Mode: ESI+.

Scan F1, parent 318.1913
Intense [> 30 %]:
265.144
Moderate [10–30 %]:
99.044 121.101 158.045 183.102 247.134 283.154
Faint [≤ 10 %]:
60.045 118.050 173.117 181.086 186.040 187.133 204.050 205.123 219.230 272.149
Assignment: Ion C15H28NO6+, likely [M+NH4]+ of C15H24O6; structure open. Confidence 0.84. Observed at 731 s.
Peaks: 283.154 = C15H23O5+ (loss of H2O + NH3); 272.149 = C13H22NO5+ (loss of C2H6O); 265.144 = C15H21O4+ (loss of 2 H2O + NH3); 247.134 = C15H19O3+ (loss of H9NO3); 205.123 = C13H17O2+ (loss of C2H11NO4); 204.050 = C7H10NO6+ (loss of C8H18); 187.133 = C10H19O3+ (loss of C5H9NO3); 183.102 = C10H15O3+ (loss of C5H13NO3); 173.117 = C9H17O3+ (loss of C6H11NO3); 158.045 = C6H8NO4+ (loss of C9H20O2); 99.044 = C5H7O2+

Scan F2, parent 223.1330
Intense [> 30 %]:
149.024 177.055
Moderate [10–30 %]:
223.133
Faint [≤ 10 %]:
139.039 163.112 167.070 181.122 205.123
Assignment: Ion C13H19O3+, likely [M+H]+ of C13H18O3; structure open. Much of the strong signal is not assigned to this ion. Observed at 735 s.

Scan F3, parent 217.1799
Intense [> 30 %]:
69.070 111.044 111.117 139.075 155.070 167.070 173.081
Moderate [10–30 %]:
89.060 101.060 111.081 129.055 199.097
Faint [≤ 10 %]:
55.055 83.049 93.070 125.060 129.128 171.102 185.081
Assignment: Ion C12H25O3+, likely [M+H]+ of C12H24O3; structure open. Much of the strong signal is not assigned to this ion. Observed at 736 s.

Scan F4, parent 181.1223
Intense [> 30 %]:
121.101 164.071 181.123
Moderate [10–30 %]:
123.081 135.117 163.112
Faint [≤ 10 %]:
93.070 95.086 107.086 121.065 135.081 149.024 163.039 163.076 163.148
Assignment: Ion C11H17O2+, likely [M+H]+ of C11H16O2; structure open. Confidence 0.84. Observed at 737 s.
Ranked candidates for C11H16O2 [M+H]+: Dihydroactinidiolide, CC1(C)CCCC2(C)OC(=O)C=C12, p=0.25; 1-methoxy-6-methylbicyclo[3.2.2]non-6-en-2-one, COC12C=C(C)C(CCC1=O)CC2, p=0.09; (6,6-dimethyl-2-bicyclo[3.1.1]hept-2-enyl) acetate, CC(=O)OC1=CCC2CC1C2(C)C, p=0.06; none of these, p=0.60
Peaks: 181.123 = C11H17O2+ precursor; 163.112 = C11H15O+ (loss of H2O); 135.117 = C10H15+ (loss of CH2O2); 135.081 = C9H11O+ (loss of C2H6O); 123.081 = C8H11O+ (loss of C3H6O); 121.065 = C8H9O+ (loss of C3H8O); 107.086 = C8H11+ (loss of C3H6O2); 95.086 = C7H11+ (loss of C4H6O2); 93.070 = C7H9+ (loss of C4H8O2)

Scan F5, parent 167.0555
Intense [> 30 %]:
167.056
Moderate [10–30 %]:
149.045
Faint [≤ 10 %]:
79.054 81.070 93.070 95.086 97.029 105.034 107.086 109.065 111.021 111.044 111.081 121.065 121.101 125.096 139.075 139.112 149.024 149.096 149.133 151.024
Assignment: Likely siloxane background ion. This scan alone may not settle the call. Confidence 0.93. Observed at 742 s.

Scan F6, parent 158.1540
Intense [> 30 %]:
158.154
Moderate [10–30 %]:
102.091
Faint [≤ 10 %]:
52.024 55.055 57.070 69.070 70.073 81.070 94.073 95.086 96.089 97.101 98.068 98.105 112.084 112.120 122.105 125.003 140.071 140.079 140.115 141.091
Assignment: Ion C9H20NO+, likely [M+H]+ of C9H19NO; structure open. Observed at 743 s.

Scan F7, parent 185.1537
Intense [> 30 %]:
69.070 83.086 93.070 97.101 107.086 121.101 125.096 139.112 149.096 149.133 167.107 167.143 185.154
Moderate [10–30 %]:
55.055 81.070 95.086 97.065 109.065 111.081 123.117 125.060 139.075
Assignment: Composition C11H21O2+; not identified further. Confidence 1.00. Observed at 744 s.
Peaks: 185.154 = C11H21O2+ precursor; 167.143 = C11H19O+ (loss of H2O); 149.133 = C11H17+ (loss of 2 H2O); 139.112 = C9H15O+ (loss of C2H6O); 125.096 = C8H13O+ (loss of C3H8O); 123.117 = C9H15+ (loss of C2H6O2); 111.081 = C7H11O+ (loss of C4H10O); 107.086 = C8H11+ (loss of C3H10O2); 97.101 = C7H13+ (loss of C4H8O2); 97.065 = C6H9O+ (loss of C5H12O); 95.086 = C7H11+ (loss of C4H10O2); 93.070 = C7H9+ (loss of C4H12O2); 83.086 = C6H11+ (loss of C5H10O2); 81.070 = C6H9+ (loss of C5H12O2); 69.070 = C5H9+ (loss of C6H12O2); 55.055 = C4H7+ (loss of C7H14O2)

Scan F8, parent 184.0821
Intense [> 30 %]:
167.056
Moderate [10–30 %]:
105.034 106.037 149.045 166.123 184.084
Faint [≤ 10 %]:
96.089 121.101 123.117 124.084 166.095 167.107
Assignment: Likely siloxane background ion. Confidence 0.95. Observed at 744 s.

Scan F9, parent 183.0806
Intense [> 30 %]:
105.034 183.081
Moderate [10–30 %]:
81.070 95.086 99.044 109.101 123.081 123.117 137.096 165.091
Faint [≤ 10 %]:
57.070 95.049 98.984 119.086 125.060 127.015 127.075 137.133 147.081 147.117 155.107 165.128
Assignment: [M+H]+ of C13H10O; a weak lead is Benzophenone, O=C(c1ccccc1)c1ccccc1 or something close to it. Observed at 745 s.

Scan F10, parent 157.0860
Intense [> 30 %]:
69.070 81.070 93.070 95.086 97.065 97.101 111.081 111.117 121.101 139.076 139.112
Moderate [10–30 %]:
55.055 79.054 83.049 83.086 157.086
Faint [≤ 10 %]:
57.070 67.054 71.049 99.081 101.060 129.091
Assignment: Ion C8H13O3+, likely [M+H]+ of C8H12O3; structure open. Confidence 0.76. Observed at 746 s.
Peaks: 157.086 = C8H13O3+ precursor; 139.076 = C8H11O2+ (loss of H2O); 129.091 = C7H13O2+ (loss of CO); 111.081 = C7H11O+ (loss of CH2O2); 101.060 = C5H9O2+ (loss of C3H4O); 99.081 = C6H11O+ (loss of C2H2O2); 97.065 = C6H9O+ (loss of C2H4O2); 95.086 = C7H11+ (loss of CH2O3); 93.070 = C7H9+ (loss of CH2O2 + H2O); 83.086 = C6H11+ (loss of C2H2O3); 83.049 = C5H7O+ (loss of C3H6O2); 81.070 = C6H9+ (loss of C2H4O3); 79.054 = C6H7+ (loss of C2H6O3); 71.049 = C4H7O+ (loss of C4H6O2); 69.070 = C5H9+ (loss of C3H4O3); 67.054 = C5H7+ (loss of C3H6O3); 57.070 = C4H9+ (loss of C4H4O3); 55.055 = C4H7+ (loss of C4H6O3)

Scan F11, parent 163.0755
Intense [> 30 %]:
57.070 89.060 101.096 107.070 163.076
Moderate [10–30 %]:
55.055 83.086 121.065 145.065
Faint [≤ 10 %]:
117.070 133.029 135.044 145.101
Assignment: Composition C10H11O2+; not identified further. Observed at 748 s.

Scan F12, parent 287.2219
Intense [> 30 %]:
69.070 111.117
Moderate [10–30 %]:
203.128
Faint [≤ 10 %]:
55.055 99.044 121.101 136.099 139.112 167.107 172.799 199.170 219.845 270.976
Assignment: [M+H]+ of C16H30O4; probably 2,2,4-Trimethyl-1,3-pentadienol diisobutyrate, CC(C)C(=O)OCC(C)(C)C(OC(=O)C(C)C)C(C)C or a near isomer. Class: Carboxylic acids and derivatives. Confidence 0.71. Observed at 749 s.
Ranked candidates for C16H30O4 [M+H]+: 2,2,4-Trimethyl-1,3-pentadienol diisobutyrate, CC(C)C(=O)OCC(C)(C)C(OC(=O)C(C)C)C(C)C, p=0.44; none of these, p=0.56
Peaks: 203.128 = C10H19O4+ (loss of C6H12); 199.170 = C12H23O2+ (loss of C4H8O2); 139.112 = C9H15O+ (loss of C7H16O3); 111.117 = C8H15+ (loss of C8H16O4); 99.044 = C5H7O2+ (loss of C11H24O2); 69.070 = C5H9+; 55.055 = C4H7+

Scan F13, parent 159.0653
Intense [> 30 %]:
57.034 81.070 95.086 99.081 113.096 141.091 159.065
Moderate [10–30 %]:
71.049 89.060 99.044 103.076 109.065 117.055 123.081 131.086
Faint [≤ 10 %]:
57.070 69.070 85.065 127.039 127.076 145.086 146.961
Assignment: Ion C7H11O4+, likely [M+H]+ of C7H10O4; structure open. Confidence 0.83. Observed at 750 s.
Peaks: 159.065 = C7H11O4+ precursor; 127.039 = C6H7O3+ (loss of CH4O); 117.055 = C5H9O3+ (loss of C2H2O); 103.076 = C5H11O2+ (loss of C2O2); 99.044 = C5H7O2+ (loss of C2H4O2); 89.060 = C4H9O2+ (loss of C3H2O2); 85.065 = C5H9O+ (loss of C2H2O3); 81.070 = C6H9+ (loss of CH2O4); 71.049 = C4H7O+ (loss of C3H4O3); 69.070 = C5H9+ (loss of C2H2O4); 57.070 = C4H9+ (loss of C3H2O4); 57.034 = C3H5O+ (loss of C4H6O3)

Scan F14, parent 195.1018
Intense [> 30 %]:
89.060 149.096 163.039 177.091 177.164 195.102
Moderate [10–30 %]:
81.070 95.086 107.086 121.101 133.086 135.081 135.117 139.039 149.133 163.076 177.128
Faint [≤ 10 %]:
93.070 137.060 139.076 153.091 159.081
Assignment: Composition C11H15O3+; not identified further. Confidence 1.00. Observed at 750 s.
Peaks: 195.102 = C11H15O3+ precursor; 177.091 = C11H13O2+ (loss of H2O); 163.076 = C10H11O2+ (loss of CH4O); 159.081 = C11H11O+ (loss of 2 H2O); 153.091 = C9H13O2+ (loss of C2H2O); 149.096 = C10H13O+ (loss of CH2O2); 139.076 = C8H11O2+ (loss of C3H4O); 139.039 = C7H7O3+ (loss of C4H8); 137.060 = C8H9O2+ (loss of C3H6O); 135.081 = C9H11O+ (loss of C2H4O2); 107.086 = C8H11+ (loss of C3H4O3); 95.086 = C7H11+ (loss of C4H4O3); 93.070 = C7H9+ (loss of C4H6O3); 81.070 = C6H9+ (loss of C5H6O3)

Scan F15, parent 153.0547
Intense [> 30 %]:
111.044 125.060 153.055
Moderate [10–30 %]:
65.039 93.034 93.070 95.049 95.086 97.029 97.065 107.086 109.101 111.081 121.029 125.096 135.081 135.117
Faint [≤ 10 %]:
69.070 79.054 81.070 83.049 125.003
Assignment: Ion C8H9O3+, likely [M+H]+ of C8H8O3; structure open. Confidence 0.75. Observed at 755 s.
Peaks: 153.055 = C8H9O3+ precursor; 125.060 = C7H9O2+ (loss of CO); 121.029 = C7H5O2+ (loss of CH4O); 111.044 = C6H7O2+ (loss of C2H2O); 97.065 = C6H9O+ (loss of C2O2); 97.029 = C5H5O2+ (loss of C3H4O); 95.049 = C6H7O+ (loss of C2H2O2); 93.034 = C6H5O+ (loss of C2H4O2); 83.049 = C5H7O+ (loss of C3H2O2); 81.070 = C6H9+ (loss of C2O3); 79.054 = C6H7+ (loss of C2H2O3); 69.070 = C5H9+ (loss of C3O3); 65.039 = C5H5+ (loss of C3H4O3)

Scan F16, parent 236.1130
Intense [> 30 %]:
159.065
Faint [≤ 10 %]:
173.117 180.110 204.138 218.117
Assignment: [M+NH4]+ of C9H14O6; a weak lead is triacetin, CC(=O)OCC(COC(C)=O)OC(C)=O or something close to it. Confidence 0.61. Observed at 756 s.
Ranked candidates for C9H14O6 [M+NH4]+: triacetin, CC(=O)OCC(COC(C)=O)OC(C)=O, p=0.38; 1,1-diacetyloxypropan-2-yl acetate, CC(=O)OC(C)C(OC(C)=O)OC(C)=O, p=0.08; none of these, p=0.54
Peaks: 159.065 = C7H11O4+ (loss of C2H7NO2)

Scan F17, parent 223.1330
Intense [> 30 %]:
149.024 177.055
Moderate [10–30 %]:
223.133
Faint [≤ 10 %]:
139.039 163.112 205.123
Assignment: Ion C13H19O3+, likely [M+H]+ of C13H18O3; structure open. Much of the strong signal is not assigned to this ion. Observed at 757 s.

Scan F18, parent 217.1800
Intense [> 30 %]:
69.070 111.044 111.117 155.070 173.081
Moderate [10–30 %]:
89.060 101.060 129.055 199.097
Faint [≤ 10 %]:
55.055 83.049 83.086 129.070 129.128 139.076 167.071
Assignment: Ion C12H25O3+, likely [M+H]+ of C12H24O3; structure open. Observed at 757 s.

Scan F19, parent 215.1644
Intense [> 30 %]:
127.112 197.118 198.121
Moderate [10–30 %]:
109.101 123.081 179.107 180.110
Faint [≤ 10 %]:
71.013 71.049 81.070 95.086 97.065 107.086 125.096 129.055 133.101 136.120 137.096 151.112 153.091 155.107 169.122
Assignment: Ion C12H23O3+, likely [M+H]+ of C12H22O3; structure open. Much of the strong signal is not assigned to this ion. Observed at 758 s.

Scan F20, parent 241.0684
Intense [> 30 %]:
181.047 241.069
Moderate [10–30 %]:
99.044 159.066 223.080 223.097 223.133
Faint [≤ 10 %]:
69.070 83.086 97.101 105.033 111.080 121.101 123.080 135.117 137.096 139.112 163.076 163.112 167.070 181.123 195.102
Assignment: Ion formula probably C9H14NaO6+. Confidence 0.87. Observed at 760 s.
Ranked candidates for C9H14O6 [M+Na]+: triacetin, CC(=O)OCC(COC(C)=O)OC(C)=O, p=0.25; none of these, p=0.75
Peaks: 241.069 = C9H14NaO6+ precursor; 181.047 = C7H10NaO4+ (loss of C2H4O2); 167.070 = C9H11O3+ (loss of H3NaO3); 159.066 = C7H11O4+ (loss of C2H3NaO2); 123.080 = C8H11O+ (loss of CH3NaO5); 111.080 = C7H11O+ (loss of C2H3NaO5); 105.033 = C7H5O+ (loss of C2H9NaO5); 99.044 = C5H7O2+ (loss of C4H7NaO4); 83.086 = C6H11+ (loss of C3H3NaO6); 69.070 = C5H9+ (loss of C4H5NaO6)

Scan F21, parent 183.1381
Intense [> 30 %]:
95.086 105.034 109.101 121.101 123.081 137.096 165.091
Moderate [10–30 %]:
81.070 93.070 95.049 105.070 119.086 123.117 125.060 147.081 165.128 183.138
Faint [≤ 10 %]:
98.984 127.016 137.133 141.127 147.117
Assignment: Ion C11H19O2+, likely [M+H]+ of C11H18O2; structure open. Confidence 0.73. Observed at 761 s.
Ranked candidates for C11H18O2 [M+H]+: geranyl formate, CC(C)=CCCC(C)=CCOC=O, p=0.07; 6-(3-hexenyl)tetrahydro-2H-pyran-2-one, CCC=CCCC1CCCC(=O)O1, p=0.07; none of these, p=0.86
Peaks: 183.138 = C11H19O2+ precursor; 165.128 = C11H17O+ (loss of H2O); 147.117 = C11H15+ (loss of 2 H2O); 141.127 = C9H17O+ (loss of C2H2O); 137.133 = C10H17+ (loss of CH2O2); 137.096 = C9H13O+ (loss of C2H6O); 125.060 = C7H9O2+ (loss of C4H10); 123.117 = C9H15+ (loss of C2H4O2); 123.081 = C8H11O+ (loss of C3H8O); 119.086 = C9H11+ (loss of C2H8O2); 109.101 = C8H13+ (loss of C3H6O2); 105.070 = C8H9+ (loss of C3H10O2); 95.086 = C7H11+ (loss of C4H8O2); 95.049 = C6H7O+ (loss of C5H12O); 93.070 = C7H9+ (loss of C4H10O2); 81.070 = C6H9+ (loss of C5H10O2)

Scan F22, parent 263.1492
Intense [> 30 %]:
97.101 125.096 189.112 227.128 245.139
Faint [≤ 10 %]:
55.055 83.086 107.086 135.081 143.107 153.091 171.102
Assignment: Likely the lipid MG 9:1;O2 (C12H22O6, [M+H]+). Confidence 0.77. Observed at 762 s.
Peaks: 245.139 = C12H21O5+ (loss of H2O); 227.128 = C12H19O4+ (loss of 2 H2O); 189.112 = C9H17O4+ (loss of C3H6O2); 171.102 = C9H15O3+ (loss of C3H8O3); 153.091 = C9H13O2+ (loss of C3H10O4); 143.107 = C8H15O2+ (loss of C4H8O4); 135.081 = C9H11O+ (loss of C3H12O5); 125.096 = C8H13O+ (loss of C4H10O5); 107.086 = C8H11+ (loss of C4H12O6); 97.101 = C7H13+ (loss of C5H10O6); 83.086 = C6H11+ (loss of C6H12O6); 55.055 = C4H7+

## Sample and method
Listed for the study as a whole: Synechococcus, environmental samples
Instrument: Q Exactive HF
Preparation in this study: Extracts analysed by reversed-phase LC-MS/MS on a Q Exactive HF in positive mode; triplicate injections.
Study design: Interlaboratory comparison of LC-MS/MS analysis of marine dissolved organic matter (DOM) and an algae extract. Samples include an algae extract, a marine DOM sample, and mixtures of the two at different ratios, with QC mix and water blanks.
Method: positive mode LC-MS/MS, Q Exactive HF
Material: algae extract
Dataset: DOM Interlab-LCMS 2021 - Lab24
